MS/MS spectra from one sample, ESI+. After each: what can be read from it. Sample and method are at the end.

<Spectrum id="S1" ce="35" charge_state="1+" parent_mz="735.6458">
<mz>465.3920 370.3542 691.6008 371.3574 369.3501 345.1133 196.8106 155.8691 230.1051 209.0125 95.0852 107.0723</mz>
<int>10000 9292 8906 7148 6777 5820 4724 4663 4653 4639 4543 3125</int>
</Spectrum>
Ion formula probably C49H84NO3+. What was isolated is the M+1 isotope of that ion. RT 10.5 min.

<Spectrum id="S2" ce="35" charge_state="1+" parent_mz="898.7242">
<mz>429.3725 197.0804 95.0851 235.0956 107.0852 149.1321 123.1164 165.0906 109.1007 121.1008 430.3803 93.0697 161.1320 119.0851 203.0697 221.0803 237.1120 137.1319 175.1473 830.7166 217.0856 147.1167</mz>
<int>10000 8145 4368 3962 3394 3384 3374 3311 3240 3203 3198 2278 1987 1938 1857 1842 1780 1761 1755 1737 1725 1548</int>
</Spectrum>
Small ions: 165.0906 C10H13O2+, 161.1320 C12H17+, 149.1321 C11H17+, 147.1167 C11H15+, 137.1319 C10H17+, 123.1164 C9H15+, 121.1008 C9H13+, 119.0851 C9H11+, 109.1007 C8H13+, 107.0852 C8H11+, 95.0851 C7H11+, 93.0697 C7H9+. Formula: undetermined. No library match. RT 10.5 min.

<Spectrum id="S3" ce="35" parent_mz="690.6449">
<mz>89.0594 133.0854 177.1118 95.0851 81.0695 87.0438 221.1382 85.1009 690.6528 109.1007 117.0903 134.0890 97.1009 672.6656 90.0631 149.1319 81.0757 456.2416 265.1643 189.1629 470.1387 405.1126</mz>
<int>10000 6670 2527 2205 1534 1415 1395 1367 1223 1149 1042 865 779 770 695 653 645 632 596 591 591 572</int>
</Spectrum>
Small ions: 149.1319 C11H17+, 117.0903 C6H13O2+, 109.1007 C8H13+, 97.1009 C7H13+, 95.0851 C7H11+, 89.0594 C4H9O2+, 87.0438 C4H7O2+, 85.1009 C6H13+, 81.0695 C6H9+. Often a marker: 89.0594 (polyethylene glycol unit); isomers are possible. Formula: undetermined. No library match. The spectrum may be mixed. RT 10.7 min.

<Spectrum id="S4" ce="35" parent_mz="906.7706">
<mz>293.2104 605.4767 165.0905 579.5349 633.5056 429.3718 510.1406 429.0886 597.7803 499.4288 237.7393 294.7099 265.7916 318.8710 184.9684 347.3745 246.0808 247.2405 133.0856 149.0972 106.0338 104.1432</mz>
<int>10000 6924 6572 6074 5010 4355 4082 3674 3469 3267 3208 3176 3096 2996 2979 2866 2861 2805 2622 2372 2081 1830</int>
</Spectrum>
Ion formula probably C55H104NO8+. RT 10.5 min.
Assigned peaks: m/z 633.5056 C39H69O6+; m/z 605.4767 C37H65O6+; m/z 579.5349 C37H71O4+; m/z 429.3718 C29H49O2+; m/z 293.2104 C18H29O3+; m/z 247.2405 C18H31+; m/z 165.0905 C10H13O2+

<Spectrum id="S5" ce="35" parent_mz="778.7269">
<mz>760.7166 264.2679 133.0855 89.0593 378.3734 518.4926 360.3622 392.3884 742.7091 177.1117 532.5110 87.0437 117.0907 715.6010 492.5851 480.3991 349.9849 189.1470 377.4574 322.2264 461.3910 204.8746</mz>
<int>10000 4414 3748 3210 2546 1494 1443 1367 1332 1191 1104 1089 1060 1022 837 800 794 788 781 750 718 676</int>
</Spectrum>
Ion C49H96NO5+, likely [M+H]+ of C49H95NO5; structure open. (p = 0.74) The spectrum may be mixed. RT 10.6 min.
Assigned peaks: m/z 760.7166 C49H94NO4+ (loss of H2O); m/z 518.4926 C34H64NO2+; m/z 392.3884 C26H50NO+; m/z 360.3622 C25H46N+; m/z 264.2679 C18H34N+; m/z 189.1470 C10H21O3+; m/z 117.0907 C6H13O2+; m/z 87.0437 C4H7O2+

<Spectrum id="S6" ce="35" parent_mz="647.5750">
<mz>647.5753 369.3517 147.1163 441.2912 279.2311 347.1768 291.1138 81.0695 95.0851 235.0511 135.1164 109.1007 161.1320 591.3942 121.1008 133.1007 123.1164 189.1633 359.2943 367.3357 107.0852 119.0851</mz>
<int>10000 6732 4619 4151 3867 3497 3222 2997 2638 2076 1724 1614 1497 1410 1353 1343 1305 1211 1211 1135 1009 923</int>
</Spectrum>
Likely the lipid CE 18:3 (C45H74O2, [M+H]+). (p = 0.77). RT 10.5 min.
Assigned peaks: m/z 647.5753 precursor; m/z 369.3517 C27H45+; m/z 367.3357 C27H43+; m/z 359.2943 C24H39O2+; m/z 279.2311 C18H31O2+; m/z 189.1633 C14H21+; m/z 161.1320 C12H17+; m/z 147.1163 C11H15+; m/z 135.1164 C10H15+; m/z 123.1164 C9H15+; m/z 121.1008 C9H13+; m/z 119.0851 C9H11+; m/z 109.1007 C8H13+; m/z 107.0852 C8H11+; m/z 95.0851 C7H11+; m/z 81.0695 C6H9+

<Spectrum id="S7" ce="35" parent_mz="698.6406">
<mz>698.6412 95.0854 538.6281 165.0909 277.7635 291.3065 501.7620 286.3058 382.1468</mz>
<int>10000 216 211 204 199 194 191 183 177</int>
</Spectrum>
Composition C44H85NNaO3+; not identified further. Another ion of the same compound would help confirm this. RT 10.4 min.

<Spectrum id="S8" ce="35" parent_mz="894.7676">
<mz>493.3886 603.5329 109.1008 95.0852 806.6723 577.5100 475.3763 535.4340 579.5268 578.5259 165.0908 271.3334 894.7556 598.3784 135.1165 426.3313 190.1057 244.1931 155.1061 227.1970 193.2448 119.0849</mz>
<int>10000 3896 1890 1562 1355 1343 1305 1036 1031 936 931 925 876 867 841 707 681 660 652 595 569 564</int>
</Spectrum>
Small ions: 165.0908 C10H13O2+, 155.1061 C9H15O2+, 135.1165 C10H15+, 119.0849 C9H11+, 109.1008 C8H13+, 95.0852 C7H11+. Formula: undetermined. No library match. RT 11.0 min.

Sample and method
Source: Homo sapiens
Mass spectrometer: Obitrap ID-X Tribrid
Sample: decomposition stage: Skeletonised; material: tibial bone; method: reversed-phase C18, positive ESI, lipidomics; clinical group: deceased body donor; time: 219 days post-mortem
Study: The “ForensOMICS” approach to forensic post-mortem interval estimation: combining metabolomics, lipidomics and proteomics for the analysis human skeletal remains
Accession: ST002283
